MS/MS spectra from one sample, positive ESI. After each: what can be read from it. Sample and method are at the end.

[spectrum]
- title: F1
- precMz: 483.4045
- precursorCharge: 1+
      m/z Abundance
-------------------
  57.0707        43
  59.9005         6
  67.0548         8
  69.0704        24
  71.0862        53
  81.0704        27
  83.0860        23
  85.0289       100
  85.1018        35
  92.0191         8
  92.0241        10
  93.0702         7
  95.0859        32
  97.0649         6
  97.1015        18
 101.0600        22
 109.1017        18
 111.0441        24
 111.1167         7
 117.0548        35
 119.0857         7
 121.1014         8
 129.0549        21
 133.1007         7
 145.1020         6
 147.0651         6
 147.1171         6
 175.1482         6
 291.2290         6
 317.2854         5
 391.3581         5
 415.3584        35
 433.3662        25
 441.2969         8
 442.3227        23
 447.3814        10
Fragments with one fitting formula: 147.1171 C11H15+, 145.1020 C11H13+, 129.0549 C6H9O3+, 121.1014 C9H13+, 119.0857 C9H11+, 117.0548 C5H9O3+, 111.1167 C8H15+, 111.0441 C6H7O2+, 109.1017 C8H13+, 101.0600 C5H9O2+, 97.1015 C7H13+, 97.0649 C6H9O+, 95.0859 C7H11+, 93.0702 C7H9+, 92.0241 C4H2N3+, 85.1018 C6H13+, 85.0289 C4H5O2+, 83.0860 C6H11+, 81.0704 C6H9+, 71.0862 C5H11+, 69.0704 C5H9+, 67.0548 C5H7+. tR 8.1 min.

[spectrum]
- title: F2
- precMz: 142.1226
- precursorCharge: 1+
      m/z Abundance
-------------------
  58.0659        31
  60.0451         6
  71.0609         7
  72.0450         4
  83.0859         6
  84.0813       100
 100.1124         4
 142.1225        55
Ion C8H16NO+, likely [M+H]+ of C8H15NO; structure open. tR 8.1 min.
Peaks:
  142.1225: C8H16NO+ precursor
  84.0813: C5H10N+ loss of C3H6O
  83.0859: C6H11+ loss of C2H5NO
  72.0450: C3H6NO+ loss of C5H10
  60.0451: C2H6NO+ loss of C6H10
  58.0659: C3H8N+ loss of C5H8O

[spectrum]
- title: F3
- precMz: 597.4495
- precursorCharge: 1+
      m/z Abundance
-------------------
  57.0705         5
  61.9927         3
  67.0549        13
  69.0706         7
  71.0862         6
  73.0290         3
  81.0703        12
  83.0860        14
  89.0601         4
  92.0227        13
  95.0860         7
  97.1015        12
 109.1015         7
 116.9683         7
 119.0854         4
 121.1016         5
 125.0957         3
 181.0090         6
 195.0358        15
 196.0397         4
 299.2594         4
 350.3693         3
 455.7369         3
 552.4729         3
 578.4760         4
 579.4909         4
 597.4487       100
Ion formula probably C36H62NaO5+. This ion alone may not settle the call. tR 8.1 min.
Peaks:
  597.4487: C36H62NaO5+ precursor
  299.2594: C18H35O3+
  125.0957: C8H13O+
  121.1016: C9H13+
  119.0854: C9H11+
  109.1015: C8H13+
  97.1015: C7H13+
  95.0860: C7H11+
  83.0860: C6H11+
  81.0703: C6H9+
  73.0290: C3H5O2+
  71.0862: C5H11+
  69.0706: C5H9+
  67.0549: C5H7+
  57.0705: C4H9+

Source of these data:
Source: Homo sapiens
Instrument: Q-Exactive MS
Study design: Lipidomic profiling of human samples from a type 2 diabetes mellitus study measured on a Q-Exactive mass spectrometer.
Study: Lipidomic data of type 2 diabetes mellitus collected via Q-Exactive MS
